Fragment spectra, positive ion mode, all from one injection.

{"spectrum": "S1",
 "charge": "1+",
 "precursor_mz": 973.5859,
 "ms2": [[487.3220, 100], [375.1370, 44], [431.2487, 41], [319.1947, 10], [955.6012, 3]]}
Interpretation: Best ion formula, uncertain: C58H87O8P2+. This ion alone may not settle the call. It comes off at 10.9 min.
Annotated peaks: m/z 487.3220 C33H43O3+

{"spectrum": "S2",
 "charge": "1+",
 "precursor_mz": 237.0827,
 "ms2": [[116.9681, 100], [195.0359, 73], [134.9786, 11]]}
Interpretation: Probably not a sample metabolite as such: calcium adduct ion, CaC8H21O3S+. It comes off at 11.0 min.

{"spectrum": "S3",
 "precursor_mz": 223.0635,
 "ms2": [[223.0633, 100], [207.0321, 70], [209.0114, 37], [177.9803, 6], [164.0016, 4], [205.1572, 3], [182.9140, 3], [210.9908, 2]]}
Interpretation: Likely siloxane background ion. It comes off at 11.1 min.

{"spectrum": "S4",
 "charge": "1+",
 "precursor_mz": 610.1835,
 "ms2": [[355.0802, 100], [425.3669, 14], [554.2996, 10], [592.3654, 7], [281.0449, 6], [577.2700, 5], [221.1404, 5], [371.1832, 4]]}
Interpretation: Likely siloxane background ion. This scan alone may not settle the call. It comes off at 11.2 min.

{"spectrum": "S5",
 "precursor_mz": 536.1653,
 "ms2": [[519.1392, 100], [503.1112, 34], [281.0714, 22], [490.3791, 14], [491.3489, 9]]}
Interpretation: Likely siloxane background ion. This scan alone may not settle the call. It comes off at 11.3 min.

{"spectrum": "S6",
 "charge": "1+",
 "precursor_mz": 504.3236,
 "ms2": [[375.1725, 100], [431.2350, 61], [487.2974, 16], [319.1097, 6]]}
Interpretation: Best ion formula, uncertain: C29H47NO4P+. It comes off at 11.4 min.
Possible structures for C29H43O4P [M+NH4]+ (probability): CC(C)(C)c1cc2c(c(C(C)(C)C)c1)OP(=O)(O)Oc1c(cc(C(C)(C)C)cc1C(C)(C)C)C2 (46%) | none of these (54%)
Annotated peaks: m/z 319.1097 C17H20O4P+ (loss of C12H27N) | m/z 375.1725 C21H28O4P+ (loss of C8H19N) | m/z 431.2350 C25H36O4P+ (loss of C4H11N) | m/z 487.2974 C29H44O4P+ (loss of NH3)

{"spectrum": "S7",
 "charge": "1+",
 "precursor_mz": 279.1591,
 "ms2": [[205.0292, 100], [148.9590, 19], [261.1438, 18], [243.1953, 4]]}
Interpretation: Best ion formula, uncertain: C16H23O4+. This scan alone may not settle the call. Much of the strong signal is not assigned to this ion. It comes off at 11.4 min.

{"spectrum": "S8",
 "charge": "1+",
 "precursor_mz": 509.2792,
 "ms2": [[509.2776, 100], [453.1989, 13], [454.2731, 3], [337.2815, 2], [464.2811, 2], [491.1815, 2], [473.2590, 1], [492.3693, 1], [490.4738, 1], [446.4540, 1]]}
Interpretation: Ion formula C29H43NaO4P+; adduct and structure open. This ion alone may not settle the call. It comes off at 11.6 min.

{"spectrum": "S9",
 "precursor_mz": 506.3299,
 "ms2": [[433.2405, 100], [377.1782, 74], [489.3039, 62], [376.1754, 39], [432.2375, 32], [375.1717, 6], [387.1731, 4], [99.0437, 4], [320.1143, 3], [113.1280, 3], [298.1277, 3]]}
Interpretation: Mass differences fit NH3 to 489.3039. Candidate ion formulas, none certain: C29H48NO4S+ 0.28. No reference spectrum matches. It comes off at 11.8 min.

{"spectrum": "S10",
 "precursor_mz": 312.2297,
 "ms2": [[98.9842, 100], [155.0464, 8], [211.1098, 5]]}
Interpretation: Likely formula C14H31O4P ([M+NH4]+, ion C14H35NO4P+). Likely class: Organic phosphoric acids and derivatives. It comes off at 11.9 min.
Possible structures for C14H31O4P [M+NH4]+ (probability): dibutyl hexyl phosphate, CCCCCCOP(=O)(OCCCC)OCCCC (11%) | butyl ethyl octyl phosphate, CCCCCCCCOP(=O)(OCC)OCCCC (4%) | none of these (85%)
Annotated peaks: m/z 98.9842 H4O4P+ | m/z 155.0464 C4H12O4P+ (loss of C10H23N) | m/z 211.1098 C8H20O4P+ (loss of C6H15N)

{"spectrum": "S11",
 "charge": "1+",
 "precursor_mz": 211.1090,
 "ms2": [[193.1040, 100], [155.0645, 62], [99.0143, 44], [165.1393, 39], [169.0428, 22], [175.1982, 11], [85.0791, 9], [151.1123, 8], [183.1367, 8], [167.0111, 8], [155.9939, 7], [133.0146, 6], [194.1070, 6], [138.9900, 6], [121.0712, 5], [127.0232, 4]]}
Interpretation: Formula: undetermined. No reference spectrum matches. It comes off at 12.0 min.

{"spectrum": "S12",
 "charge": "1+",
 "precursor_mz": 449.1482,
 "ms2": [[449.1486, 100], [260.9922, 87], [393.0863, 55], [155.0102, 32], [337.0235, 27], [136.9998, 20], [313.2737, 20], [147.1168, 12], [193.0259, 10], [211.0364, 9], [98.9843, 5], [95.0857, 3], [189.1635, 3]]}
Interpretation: Mass differences fit C4H8 to 393.0863. By mass alone: 147.1168 C11H15+. Candidate ion formulas, none certain: C19H31O8P2+ 0.33; C24H27NaO5P+ 0.14. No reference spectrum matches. It comes off at 12.0 min.

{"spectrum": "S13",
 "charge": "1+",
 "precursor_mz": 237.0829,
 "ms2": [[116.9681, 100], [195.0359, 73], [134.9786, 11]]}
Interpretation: Probably not a sample metabolite as such: calcium adduct ion, CaC8H21O3S+. It comes off at 12.1 min.

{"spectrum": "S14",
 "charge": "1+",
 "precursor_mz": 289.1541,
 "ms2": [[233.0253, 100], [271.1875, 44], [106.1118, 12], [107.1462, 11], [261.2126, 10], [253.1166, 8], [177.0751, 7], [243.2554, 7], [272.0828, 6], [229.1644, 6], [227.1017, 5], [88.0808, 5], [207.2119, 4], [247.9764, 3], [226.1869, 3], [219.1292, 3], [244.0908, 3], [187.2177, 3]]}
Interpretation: Best ion formula, uncertain: C12H27NaO4P+. This scan alone may not settle the call. Much of the strong signal is not assigned to this ion. It comes off at 12.2 min.

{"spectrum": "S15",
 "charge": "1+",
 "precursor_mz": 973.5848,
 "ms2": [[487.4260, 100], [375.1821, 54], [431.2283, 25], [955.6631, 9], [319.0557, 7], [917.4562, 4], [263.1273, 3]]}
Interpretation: Best ion formula, uncertain: C58H87O8P2+. This ion alone may not settle the call. It comes off at 12.3 min.
Annotated peaks: m/z 487.4260 C29H60O3P+

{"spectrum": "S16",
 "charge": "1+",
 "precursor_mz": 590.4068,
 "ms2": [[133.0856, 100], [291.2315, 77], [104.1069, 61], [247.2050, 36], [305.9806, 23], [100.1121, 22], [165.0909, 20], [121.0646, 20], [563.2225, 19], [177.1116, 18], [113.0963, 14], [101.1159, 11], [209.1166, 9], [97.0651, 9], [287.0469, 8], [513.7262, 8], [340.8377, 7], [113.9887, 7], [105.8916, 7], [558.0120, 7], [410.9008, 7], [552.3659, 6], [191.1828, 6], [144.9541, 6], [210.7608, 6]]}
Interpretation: By mass alone: 113.0963 C7H13O+, 104.1069 C5H14NO+, 100.1121 C6H14N+, 97.0651 C6H9O+. Often a marker: 104.1069 (choline); isomers are possible. Candidate ion formulas, none certain: C31H60NO7S+ 0.20. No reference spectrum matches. It comes off at 12.3 min.

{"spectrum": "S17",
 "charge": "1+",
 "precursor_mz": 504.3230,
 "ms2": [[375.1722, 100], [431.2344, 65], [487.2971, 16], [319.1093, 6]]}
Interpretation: Best ion formula, uncertain: C29H47NO4P+. It comes off at 12.5 min.
Possible structures for C29H43O4P [M+NH4]+ (probability): CC(C)(C)c1cc2c(c(C(C)(C)C)c1)OP(=O)(O)Oc1c(cc(C(C)(C)C)cc1C(C)(C)C)C2 (46%) | none of these (54%)
Annotated peaks: m/z 319.1093 C17H20O4P+ (loss of C12H27N) | m/z 375.1722 C21H28O4P+ (loss of C8H19N) | m/z 431.2344 C25H36O4P+ (loss of C4H11N) | m/z 487.2971 C29H44O4P+ (loss of NH3)

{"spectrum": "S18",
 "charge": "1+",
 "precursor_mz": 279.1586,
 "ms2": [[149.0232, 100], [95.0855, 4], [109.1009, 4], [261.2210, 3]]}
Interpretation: Likely formula C16H22O4 ([M+H]+, ion C16H23O4+). Likely class: Benzene and substituted derivatives. It comes off at 12.6 min.
Possible structures for C16H22O4 [M+H]+ (probability): Dibutyl phthalate, CCCCOC(=O)c1ccccc1C(=O)OCCCC (30%) | Diisobutyl phthalate, CC(C)COC(=O)c1ccccc1C(=O)OCC(C)C (7%) | MEHP, CCCCC(CC)COC(=O)c1ccccc1C(=O)O (5%) | none of these (58%)
Annotated peaks: m/z 149.0232 C8H5O3+ (loss of C8H18O)

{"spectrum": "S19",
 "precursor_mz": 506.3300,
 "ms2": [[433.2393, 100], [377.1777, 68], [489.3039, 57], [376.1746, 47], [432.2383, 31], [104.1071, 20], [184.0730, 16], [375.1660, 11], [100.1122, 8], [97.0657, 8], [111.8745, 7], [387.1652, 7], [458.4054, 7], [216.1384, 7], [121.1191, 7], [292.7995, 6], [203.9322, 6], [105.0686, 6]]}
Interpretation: Mass differences fit NH3 to 489.3039. By mass alone: 104.1071 C5H14NO+, 100.1122 C6H14N+. Often a marker: 104.1071 (choline); isomers are possible. Candidate ion formulas, none certain: C29H48NO4S+ 0.25. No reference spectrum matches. It comes off at 12.9 min.

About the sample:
Organism or sample type: Mus musculus
MS platform: LTQ Orbitrap Velos Pro
Sample: material: lung; method: lipidomics LC-MS/MS positive mode, LTQ Orbitrap Velos Pro; time: 2 days
Project: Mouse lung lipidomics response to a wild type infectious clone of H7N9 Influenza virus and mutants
